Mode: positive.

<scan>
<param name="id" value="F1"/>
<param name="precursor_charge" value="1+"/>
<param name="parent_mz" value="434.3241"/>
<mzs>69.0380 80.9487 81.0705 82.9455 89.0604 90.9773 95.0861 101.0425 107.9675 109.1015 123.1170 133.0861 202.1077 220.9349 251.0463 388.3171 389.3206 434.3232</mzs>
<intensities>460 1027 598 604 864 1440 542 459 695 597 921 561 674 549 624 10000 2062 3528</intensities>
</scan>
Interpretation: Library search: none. No formula scored well. By mass alone: 109.1015 C8H13+, 95.0861 C7H11+, 89.0604 C4H9O2+, 81.0705 C6H9+. Retention 6.0 min.

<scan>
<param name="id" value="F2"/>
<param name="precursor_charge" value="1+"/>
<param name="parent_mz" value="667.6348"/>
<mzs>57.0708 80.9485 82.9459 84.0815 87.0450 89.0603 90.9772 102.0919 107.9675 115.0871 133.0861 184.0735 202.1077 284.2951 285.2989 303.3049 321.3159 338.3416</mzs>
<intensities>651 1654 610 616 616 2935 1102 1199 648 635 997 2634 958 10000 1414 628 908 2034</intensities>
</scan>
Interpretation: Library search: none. Candidate ion formulas, none certain: C41H83N2O4+, score 0.55. Assuming C41H83N2O4+: fragments: 338.3416 C22H44NO+, 321.3159 C22H41O+, 303.3049 C22H39+, 284.2951 C18H38NO+, 202.1077 C9H16NO4+, 115.0871 C5H11N2O+, 102.0919 C5H12NO+, 87.0450 C4H7O2+, 84.0815 C5H10N+, 57.0708 C4H9+. Retention 6.0 min.

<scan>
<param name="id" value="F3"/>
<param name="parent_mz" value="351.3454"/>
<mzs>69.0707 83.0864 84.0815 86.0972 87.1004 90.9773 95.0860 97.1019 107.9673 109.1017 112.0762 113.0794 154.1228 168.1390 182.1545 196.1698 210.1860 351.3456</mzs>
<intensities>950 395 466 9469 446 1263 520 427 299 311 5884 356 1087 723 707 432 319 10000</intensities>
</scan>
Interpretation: Likely the lipid FA 18:1 amide of piperidine (C23H43NO, [M+H]+). The selected precursor is its M+1 isotope peak. (p = 0.75). Retention 6.8 min.

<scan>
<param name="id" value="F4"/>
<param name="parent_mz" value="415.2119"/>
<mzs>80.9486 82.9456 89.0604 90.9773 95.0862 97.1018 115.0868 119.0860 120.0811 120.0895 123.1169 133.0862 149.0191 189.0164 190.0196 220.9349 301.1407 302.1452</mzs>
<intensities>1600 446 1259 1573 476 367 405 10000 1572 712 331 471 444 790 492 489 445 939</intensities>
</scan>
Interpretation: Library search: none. No formula scored well. By mass alone: 120.0811 C8H10N+, 119.0860 C9H11+, 89.0604 C4H9O2+. Commonly read as 120.0811 (phenylalanine immonium), though other structures fit. Retention 6.9 min.

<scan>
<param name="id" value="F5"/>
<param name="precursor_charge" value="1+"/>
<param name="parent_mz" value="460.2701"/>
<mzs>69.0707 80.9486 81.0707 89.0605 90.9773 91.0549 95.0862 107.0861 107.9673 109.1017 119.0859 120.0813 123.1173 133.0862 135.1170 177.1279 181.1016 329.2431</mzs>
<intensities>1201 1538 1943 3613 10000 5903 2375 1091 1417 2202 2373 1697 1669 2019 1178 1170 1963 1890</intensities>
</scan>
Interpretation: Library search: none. No formula scored well. By mass alone: 135.1170 C10H15+, 120.0813 C8H10N+, 119.0859 C9H11+, 109.1017 C8H13+, 107.0861 C8H11+, 95.0862 C7H11+, 91.0549 C7H7+, 89.0605 C4H9O2+, 81.0707 C6H9+, 69.0707 C5H9+. Commonly read as 120.0813 (phenylalanine immonium), 91.0549 (benzyl or tropylium), 89.0605 (polyethylene glycol unit), though other structures fit. Retention 7.0 min.

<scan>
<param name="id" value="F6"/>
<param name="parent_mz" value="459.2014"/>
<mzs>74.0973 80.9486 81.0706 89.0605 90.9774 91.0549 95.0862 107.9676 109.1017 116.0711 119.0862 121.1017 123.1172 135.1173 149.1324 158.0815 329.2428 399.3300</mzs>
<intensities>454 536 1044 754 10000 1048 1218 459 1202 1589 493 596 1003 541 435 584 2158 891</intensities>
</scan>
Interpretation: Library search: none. No formula scored well. By mass alone: 135.1173 C10H15+, 121.1017 C9H13+, 116.0711 C5H10NO2+, 109.1017 C8H13+, 95.0862 C7H11+, 91.0549 C7H7+, 89.0605 C4H9O2+, 81.0706 C6H9+. Retention 7.0 min.

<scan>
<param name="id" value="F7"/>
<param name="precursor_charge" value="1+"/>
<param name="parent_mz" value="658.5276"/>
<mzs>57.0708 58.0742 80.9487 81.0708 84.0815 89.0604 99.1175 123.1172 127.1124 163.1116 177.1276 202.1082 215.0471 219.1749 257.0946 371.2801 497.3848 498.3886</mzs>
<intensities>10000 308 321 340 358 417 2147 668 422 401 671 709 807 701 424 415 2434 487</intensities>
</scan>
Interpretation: Tentatively CCCCC(CC)C(=O)OCC(COC(=O)C(CC)CCCC)(COC(=O)C(CC)CCCC)COC(=O)C(CC)CCCC or a related isomer (C37H68O8, [M+NH4]+). Likely class: Carboxylic acids and derivatives. (p = 0.51). Retention 7.4 min.
Ranked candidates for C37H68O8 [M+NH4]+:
CCCCC(CC)C(=O)OCC(COC(=O)C(CC)CCCC)(COC(=O)C(CC)CCCC)COC(=O)C(CC)CCCC: 43%
CCCC(CCC)C(=O)OCC(COC(=O)C(CCC)CCC)(COC(=O)C(CCC)CCC)COC(=O)C(CCC)CCC: 13%
CC(C)C(C(=O)OCC(COC(=O)C(C(C)C)C(C)C)(COC(=O)C(C(C)C)C(C)C)COC(=O)C(C(C)C)C(C)C)C(C)C: 5%
[3-octanoyloxy-2,2-bis(octanoyloxymethyl)propyl] octanoate, CCCCCCCC(=O)OCC(COC(=O)CCCCCCC)(COC(=O)CCCCCCC)COC(=O)CCCCCCC: 4%
something else: 35%
Fragment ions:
m/z 497.3848 C29H53O6+ (loss of C8H19NO2)
m/z 371.2801 C21H39O5+
m/z 219.1749 C15H23O+
m/z 202.1082 C9H16NO4+
m/z 177.1276 C12H17O+
m/z 163.1116 C11H15O+
m/z 127.1124 C8H15O+
m/z 99.1175 C7H15+
m/z 57.0708 C4H9+

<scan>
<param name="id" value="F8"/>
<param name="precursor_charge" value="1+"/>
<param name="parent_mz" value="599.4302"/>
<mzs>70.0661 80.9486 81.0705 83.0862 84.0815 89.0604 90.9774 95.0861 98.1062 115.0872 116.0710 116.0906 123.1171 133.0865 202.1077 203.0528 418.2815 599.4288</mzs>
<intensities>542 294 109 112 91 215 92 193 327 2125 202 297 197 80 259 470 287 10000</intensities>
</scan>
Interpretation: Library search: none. No formula scored well. By mass alone: 116.0710 C5H10NO2+, 115.0872 C5H11N2O+, 95.0861 C7H11+, 89.0604 C4H9O2+, 83.0862 C6H11+, 81.0705 C6H9+, 70.0661 C4H8N+. Commonly read as 70.0661 (proline immonium), though other structures fit. Retention 7.6 min.

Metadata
Organism or sample type: Mus musculus
Mass spectrometer: Q Exactive Plus
This injection: material: cells; strain: Neuro-2a; treatment: imidacloprid
Study: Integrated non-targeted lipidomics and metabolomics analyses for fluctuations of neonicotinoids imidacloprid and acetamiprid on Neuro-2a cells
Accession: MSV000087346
